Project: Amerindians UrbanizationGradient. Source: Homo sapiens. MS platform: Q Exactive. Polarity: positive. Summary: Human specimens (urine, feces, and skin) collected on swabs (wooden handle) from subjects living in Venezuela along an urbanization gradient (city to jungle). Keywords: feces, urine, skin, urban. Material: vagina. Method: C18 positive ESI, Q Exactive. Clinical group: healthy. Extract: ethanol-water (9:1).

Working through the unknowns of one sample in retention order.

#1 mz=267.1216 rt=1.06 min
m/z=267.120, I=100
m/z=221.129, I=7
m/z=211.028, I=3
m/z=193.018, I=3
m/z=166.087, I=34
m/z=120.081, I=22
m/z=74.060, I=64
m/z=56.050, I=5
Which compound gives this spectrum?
By mass alone: 120.081 C8H10N+, 74.060 C3H8NO+, 56.050 C3H6N+.

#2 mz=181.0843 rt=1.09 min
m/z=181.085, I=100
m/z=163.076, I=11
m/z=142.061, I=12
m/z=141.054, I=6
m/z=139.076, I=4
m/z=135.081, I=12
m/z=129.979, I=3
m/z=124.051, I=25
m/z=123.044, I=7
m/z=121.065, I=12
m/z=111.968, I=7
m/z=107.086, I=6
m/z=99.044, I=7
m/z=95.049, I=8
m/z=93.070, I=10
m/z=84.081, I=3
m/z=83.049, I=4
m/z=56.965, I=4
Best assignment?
By mass alone: 107.086 C8H11+, 93.070 C7H9+.

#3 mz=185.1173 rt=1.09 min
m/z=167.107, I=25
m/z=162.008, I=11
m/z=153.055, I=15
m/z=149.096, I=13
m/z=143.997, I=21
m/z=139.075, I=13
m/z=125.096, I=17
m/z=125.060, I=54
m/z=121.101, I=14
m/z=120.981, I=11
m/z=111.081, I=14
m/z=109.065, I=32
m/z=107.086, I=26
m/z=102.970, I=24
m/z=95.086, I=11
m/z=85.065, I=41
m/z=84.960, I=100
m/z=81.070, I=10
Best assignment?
Likely formula C10H16O3 ([M+H]+, ion C10H17O3+). Estimated probability 0.85.
Peak assignments: 81.070 = C6H9+ | 85.065 = C5H9O+ | 95.086 = C7H11+ (C3H6O3 lost) | 107.086 = C8H11+ (C2H6O3 lost) | 109.065 = C7H9O+ (C3H8O2 lost) | 111.081 = C7H11O+ (C3H6O2 lost) | 125.060 = C7H9O2+ (C3H8O lost) | 139.075 = C8H11O2+ (C2H6O lost) | 149.096 = C10H13O+ (2 H2O lost) | 167.107 = C10H15O2+ (H2O lost)

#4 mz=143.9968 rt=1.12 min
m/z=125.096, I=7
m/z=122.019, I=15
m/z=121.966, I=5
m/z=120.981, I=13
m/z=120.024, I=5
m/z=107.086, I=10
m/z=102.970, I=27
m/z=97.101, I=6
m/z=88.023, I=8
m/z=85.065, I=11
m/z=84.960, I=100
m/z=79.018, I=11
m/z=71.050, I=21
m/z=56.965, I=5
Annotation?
Probably not a sample metabolite as such: calcium adduct ion, CaC3H6NO3+. Estimated probability 0.54.

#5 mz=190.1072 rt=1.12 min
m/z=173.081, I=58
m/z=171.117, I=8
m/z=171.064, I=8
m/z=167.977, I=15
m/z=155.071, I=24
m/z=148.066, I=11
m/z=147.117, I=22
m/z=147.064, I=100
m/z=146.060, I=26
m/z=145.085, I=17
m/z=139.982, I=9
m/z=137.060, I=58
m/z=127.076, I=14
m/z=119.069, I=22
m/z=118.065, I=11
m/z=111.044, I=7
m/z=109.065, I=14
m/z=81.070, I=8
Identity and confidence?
Likely formula C8H12O4 ([M+NH4]+, ion C8H16NO4+).

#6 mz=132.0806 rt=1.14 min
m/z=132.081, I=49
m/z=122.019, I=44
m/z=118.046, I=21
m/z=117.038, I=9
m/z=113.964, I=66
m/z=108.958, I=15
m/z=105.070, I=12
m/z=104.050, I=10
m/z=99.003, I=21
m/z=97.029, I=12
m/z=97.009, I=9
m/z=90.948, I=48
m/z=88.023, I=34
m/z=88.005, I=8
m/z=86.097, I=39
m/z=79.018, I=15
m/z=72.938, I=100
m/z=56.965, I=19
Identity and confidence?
Tentative composition C9H10N+. Much of the strong signal is not assigned to this ion.

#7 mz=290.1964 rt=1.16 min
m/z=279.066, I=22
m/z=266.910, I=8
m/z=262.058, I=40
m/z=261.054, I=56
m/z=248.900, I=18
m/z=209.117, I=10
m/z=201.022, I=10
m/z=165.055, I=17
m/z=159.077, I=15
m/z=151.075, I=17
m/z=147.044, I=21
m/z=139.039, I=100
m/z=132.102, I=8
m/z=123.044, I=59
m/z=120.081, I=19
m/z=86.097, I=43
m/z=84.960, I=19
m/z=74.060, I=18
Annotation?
By mass alone: 86.097 C5H12N+, 74.060 C3H8NO+.

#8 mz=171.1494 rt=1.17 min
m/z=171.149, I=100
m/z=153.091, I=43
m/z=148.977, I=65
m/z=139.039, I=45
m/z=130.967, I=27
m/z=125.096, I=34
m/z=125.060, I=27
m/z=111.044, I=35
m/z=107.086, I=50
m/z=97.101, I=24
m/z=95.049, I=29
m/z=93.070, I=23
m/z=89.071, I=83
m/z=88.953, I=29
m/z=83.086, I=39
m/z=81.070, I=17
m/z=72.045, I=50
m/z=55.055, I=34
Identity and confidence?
Tentative composition C9H19N2O+. Estimated probability 0.57.
Peak assignments: 55.055 = C4H7+ | 72.045 = C3H6NO+ (C6H13N lost) | 81.070 = C6H9+ (C3H10N2O lost) | 83.086 = C6H11+ (C3H8N2O lost) | 89.071 = C3H9N2O+ (C6H10 lost) | 93.070 = C7H9+ (C2H10N2O lost) | 97.101 = C7H13+ (C2H6N2O lost) | 107.086 = C8H11+ (CH8N2O lost) | 171.149 = C9H19N2O+ precursor
